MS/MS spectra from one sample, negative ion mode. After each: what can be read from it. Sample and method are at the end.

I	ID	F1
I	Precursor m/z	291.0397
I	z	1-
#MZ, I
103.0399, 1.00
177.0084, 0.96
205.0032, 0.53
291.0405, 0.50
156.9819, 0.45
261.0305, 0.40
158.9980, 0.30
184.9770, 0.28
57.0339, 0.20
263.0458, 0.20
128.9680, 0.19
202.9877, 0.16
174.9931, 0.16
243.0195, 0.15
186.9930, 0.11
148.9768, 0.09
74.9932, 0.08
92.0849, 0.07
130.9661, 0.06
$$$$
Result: Formula candidates: C7H17O8P2-, score 0.34. Losses from the precursor: CO to 263.0458, C5H8O4 to 158.9980. RT = 2.3 min CE 40.

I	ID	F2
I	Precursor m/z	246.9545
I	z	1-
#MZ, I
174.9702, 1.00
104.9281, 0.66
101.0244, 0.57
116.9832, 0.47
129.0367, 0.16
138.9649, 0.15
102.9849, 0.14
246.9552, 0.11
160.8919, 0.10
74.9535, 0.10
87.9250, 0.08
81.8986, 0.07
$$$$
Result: Reads as inorganic or metal-containing ion. (p = 0.80). RT = 2.3 min CE 40.

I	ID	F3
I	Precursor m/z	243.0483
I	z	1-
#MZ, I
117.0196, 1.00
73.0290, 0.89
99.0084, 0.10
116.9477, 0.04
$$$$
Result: Not annotated. RT = 2.3 min CE 40.

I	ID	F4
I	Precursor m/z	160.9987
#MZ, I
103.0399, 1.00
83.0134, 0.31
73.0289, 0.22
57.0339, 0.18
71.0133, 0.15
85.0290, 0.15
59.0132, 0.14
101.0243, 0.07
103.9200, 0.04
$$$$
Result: Not annotated. The spectrum may be mixed. RT = 2.3 min CE 40.

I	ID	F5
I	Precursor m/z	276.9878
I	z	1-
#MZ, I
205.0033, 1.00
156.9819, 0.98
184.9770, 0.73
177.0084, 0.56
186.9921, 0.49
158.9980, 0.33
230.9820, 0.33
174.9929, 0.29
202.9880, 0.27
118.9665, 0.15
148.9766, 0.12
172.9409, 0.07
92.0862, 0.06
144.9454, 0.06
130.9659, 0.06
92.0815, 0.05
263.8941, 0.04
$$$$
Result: Reads as metal adduct ion. (p = 0.73). RT = 2.3 min CE 40.

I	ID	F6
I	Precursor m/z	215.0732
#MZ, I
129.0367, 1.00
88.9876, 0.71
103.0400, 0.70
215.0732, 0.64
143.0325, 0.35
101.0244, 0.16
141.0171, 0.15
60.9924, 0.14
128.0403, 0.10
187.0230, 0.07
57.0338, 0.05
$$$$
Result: No annotation. The spectrum may be mixed. RT = 2.4 min CE 40.

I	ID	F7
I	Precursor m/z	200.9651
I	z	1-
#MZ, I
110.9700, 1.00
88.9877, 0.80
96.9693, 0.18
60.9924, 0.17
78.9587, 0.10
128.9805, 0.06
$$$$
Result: Reads as inorganic or metal-containing ion. (p = 0.80). RT = 2.3 min CE 40.

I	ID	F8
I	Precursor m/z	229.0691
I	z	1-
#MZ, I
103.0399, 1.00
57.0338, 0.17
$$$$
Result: No confident match or formula. RT = 2.4 min CE 40.

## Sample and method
Sample origin: Canis lupus familiaris
Mass spectrometer: Thermo Q Exactive Orbitrap
Study design: Serum metabolomes of diabetic dogs were compared with breed-matched healthy control dogs to test whether they resemble human type 1 diabetes. Untargeted LC-MS was run in positive and negative ion modes.
Material: serum
This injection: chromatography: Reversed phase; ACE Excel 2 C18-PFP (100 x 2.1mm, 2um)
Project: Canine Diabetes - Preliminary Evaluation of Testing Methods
